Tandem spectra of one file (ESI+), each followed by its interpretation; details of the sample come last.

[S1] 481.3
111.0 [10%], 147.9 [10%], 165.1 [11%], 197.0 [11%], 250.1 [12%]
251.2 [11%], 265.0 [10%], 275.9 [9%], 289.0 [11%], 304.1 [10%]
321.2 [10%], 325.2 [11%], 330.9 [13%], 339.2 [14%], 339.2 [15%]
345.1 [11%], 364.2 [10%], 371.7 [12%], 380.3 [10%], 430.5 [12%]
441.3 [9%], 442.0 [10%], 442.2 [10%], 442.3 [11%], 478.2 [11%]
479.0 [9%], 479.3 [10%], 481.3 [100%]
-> Best ion formula, uncertain: C20H42NaO11+. This ion alone may not settle the call. tR 2.8 min.

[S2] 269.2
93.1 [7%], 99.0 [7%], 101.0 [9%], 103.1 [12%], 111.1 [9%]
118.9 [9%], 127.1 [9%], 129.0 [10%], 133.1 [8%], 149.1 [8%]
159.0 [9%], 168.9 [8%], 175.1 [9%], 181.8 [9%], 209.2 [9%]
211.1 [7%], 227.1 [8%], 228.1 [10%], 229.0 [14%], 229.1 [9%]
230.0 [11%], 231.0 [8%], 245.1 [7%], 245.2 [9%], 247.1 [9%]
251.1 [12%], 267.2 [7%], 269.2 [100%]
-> Ion formula C16H29O3+; adduct and structure open. A better scan would help confirm this. tR 5.8 min.

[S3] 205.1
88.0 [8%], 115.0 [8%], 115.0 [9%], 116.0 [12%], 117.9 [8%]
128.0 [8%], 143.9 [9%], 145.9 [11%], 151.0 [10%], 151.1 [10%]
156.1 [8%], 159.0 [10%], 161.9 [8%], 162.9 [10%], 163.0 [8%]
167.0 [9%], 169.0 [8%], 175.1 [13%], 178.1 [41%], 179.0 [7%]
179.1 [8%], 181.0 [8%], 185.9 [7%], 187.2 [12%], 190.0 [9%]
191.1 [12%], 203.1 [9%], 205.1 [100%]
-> Best ion formula, uncertain: C10H18N2NaO+. A better scan would help confirm this. tR 3.3 min.

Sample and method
Species named by the depositors: Homo sapiens
MS platform: maXis
Study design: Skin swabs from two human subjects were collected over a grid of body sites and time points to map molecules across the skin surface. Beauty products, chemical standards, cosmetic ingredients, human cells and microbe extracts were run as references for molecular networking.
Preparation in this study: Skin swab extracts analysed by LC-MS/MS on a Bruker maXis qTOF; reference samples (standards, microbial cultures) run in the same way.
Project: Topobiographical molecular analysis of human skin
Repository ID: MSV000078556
